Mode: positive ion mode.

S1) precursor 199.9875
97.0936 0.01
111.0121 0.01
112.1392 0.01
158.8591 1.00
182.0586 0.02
Likely inorganic or metal-containing ion. (p = 0.65) The spectrum may be mixed. RT = 28.5 min Energy setting: 35.

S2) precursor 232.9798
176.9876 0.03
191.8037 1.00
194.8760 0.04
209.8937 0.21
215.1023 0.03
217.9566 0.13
Likely inorganic or metal-containing ion. (p = 0.80). RT = 28.3 min Energy setting: 35.

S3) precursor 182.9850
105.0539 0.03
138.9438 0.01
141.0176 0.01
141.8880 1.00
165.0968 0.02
Likely inorganic or metal-containing ion. (p = 0.65). RT = 29.0 min Energy setting: 35.

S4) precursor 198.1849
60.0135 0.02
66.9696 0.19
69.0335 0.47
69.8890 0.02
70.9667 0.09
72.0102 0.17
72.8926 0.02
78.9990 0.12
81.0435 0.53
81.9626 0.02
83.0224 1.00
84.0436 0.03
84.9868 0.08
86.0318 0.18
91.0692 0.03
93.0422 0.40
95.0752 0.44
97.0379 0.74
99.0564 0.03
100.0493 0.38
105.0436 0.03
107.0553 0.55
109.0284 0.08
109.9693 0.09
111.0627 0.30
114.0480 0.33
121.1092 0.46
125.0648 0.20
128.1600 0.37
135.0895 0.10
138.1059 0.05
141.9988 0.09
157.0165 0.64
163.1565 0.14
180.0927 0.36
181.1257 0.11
Best ion formula, uncertain: C12H24NO+. Much of the strong signal is not assigned to this ion. RT = 29.1 min Energy setting: 35.

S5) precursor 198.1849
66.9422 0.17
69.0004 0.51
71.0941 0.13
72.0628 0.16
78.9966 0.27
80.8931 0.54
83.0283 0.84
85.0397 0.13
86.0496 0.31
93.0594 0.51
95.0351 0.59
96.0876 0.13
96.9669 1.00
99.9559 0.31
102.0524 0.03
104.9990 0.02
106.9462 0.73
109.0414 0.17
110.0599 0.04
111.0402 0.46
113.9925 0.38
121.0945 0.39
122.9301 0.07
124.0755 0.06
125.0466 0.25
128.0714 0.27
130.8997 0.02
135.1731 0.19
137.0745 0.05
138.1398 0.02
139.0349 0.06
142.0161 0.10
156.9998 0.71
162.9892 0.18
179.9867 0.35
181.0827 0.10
Best ion formula, uncertain: C12H24NO+. Much of the strong signal is not assigned to this ion. RT = 28.7 min Energy setting: 35.

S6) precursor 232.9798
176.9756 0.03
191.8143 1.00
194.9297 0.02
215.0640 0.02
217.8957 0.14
Likely inorganic or metal-containing ion. (p = 0.80). RT = 28.8 min Energy setting: 35.

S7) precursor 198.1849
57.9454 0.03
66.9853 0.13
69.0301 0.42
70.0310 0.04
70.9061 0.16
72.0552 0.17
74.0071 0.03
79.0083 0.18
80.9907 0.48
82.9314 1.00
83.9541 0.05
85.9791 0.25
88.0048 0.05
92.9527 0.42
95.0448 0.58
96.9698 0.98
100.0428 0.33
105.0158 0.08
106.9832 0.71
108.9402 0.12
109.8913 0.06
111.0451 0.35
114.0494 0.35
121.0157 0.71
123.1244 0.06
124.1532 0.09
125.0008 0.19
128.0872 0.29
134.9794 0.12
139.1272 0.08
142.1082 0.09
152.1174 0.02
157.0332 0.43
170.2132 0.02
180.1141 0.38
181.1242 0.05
Unknown. RT = 28.7 min Energy setting: 35.

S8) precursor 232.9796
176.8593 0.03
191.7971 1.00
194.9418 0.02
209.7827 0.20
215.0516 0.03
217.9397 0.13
Likely inorganic or metal-containing ion. (p = 0.80). RT = 28.8 min Energy setting: 35.

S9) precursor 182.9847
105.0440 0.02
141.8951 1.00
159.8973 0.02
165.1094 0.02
Likely inorganic or metal-containing ion. (p = 0.80) The spectrum may be mixed. RT = 29.0 min Energy setting: 35.

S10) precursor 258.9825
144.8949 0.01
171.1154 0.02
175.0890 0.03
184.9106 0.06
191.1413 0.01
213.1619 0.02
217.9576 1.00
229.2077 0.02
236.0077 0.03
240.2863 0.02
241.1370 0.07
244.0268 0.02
Best ion formula, uncertain: C7H8BrN4O2+. RT = 28.9 min Energy setting: 35.

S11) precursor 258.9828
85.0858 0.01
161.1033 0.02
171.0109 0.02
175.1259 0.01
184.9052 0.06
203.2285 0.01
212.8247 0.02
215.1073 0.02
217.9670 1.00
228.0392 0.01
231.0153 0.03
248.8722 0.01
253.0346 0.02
Best ion formula, uncertain: C7H8BrN4O2+. A better scan would help confirm this. RT = 28.9 min Energy setting: 35.

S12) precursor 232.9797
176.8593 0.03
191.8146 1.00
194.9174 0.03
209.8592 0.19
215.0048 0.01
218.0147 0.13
Likely inorganic or metal-containing ion. A better scan would help confirm this. (p = 0.78). RT = 28.4 min Energy setting: 35.

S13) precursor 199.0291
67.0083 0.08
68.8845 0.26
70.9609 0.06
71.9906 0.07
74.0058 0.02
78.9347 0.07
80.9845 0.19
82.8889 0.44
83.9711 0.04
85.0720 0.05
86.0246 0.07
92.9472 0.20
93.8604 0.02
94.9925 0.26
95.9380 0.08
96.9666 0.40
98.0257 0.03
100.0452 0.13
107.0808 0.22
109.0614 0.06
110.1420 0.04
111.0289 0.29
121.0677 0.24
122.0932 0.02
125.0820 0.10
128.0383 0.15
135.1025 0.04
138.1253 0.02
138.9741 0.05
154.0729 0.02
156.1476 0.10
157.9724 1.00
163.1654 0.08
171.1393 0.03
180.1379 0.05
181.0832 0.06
Unassigned. The spectrum may be mixed. RT = 28.5 min Energy setting: 35.

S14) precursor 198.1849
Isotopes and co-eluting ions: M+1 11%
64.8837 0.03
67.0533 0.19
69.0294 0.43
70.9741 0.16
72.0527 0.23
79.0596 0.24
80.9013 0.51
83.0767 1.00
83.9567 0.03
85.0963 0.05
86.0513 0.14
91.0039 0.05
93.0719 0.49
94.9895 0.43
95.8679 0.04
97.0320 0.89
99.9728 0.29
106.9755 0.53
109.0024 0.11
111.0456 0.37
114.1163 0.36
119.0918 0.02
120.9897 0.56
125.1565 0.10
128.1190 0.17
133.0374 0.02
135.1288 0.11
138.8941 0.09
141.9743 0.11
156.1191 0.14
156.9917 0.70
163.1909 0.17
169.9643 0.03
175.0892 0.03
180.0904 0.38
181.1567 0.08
Best ion formula, uncertain: C12H24NO+. Much of the strong signal is not assigned to this ion. RT = 29.2 min Energy setting: 35.

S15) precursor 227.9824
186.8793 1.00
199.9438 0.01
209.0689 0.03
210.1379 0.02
Likely inorganic or metal-containing ion. (p = 0.65). RT = 28.7 min Energy setting: 35.

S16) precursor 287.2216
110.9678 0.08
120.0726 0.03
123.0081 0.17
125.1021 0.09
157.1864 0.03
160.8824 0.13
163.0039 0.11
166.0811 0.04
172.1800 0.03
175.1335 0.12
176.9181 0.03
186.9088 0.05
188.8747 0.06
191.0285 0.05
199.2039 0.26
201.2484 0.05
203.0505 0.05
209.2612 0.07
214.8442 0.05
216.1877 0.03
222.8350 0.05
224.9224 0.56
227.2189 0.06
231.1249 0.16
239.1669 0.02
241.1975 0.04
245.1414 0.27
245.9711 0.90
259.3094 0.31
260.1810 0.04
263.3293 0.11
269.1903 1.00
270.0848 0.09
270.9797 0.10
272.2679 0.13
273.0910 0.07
Best ion formula, uncertain: C16H31O4+. Much of the strong signal is not assigned to this ion. RT = 28.8 min Energy setting: 35.

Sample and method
Instrument: LTQ-FT (Thermo Fisher Scientific)
Run details: blank injection
Study: LC-MS analysis of parsley
Repository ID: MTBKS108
